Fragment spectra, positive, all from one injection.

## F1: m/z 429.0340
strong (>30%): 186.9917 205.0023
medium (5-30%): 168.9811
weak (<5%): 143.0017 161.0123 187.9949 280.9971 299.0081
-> Ranked ion formulas (unconfirmed): C13H19O12P2+ (100% of fragment height); C18H15NaO9P+ (100% of fragment height). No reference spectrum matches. Elutes at 4.4 min.

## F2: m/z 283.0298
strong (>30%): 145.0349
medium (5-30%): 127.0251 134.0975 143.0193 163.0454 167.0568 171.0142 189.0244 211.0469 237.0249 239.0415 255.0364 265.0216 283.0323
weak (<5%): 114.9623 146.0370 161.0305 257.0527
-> Mass differences fit CH2O2 to 237.0249. Formula: undetermined. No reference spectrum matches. Elutes at 4.4 min.

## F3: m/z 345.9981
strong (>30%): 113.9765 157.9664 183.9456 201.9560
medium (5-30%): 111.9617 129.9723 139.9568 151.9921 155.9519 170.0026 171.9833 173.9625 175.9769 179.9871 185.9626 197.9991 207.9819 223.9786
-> Likely inorganic or metal-containing ion. Elutes at 4.4 min.

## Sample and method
Instrument: Thermo Fusion
Sample metadata: run type: standard; material: metabolite standards
Project: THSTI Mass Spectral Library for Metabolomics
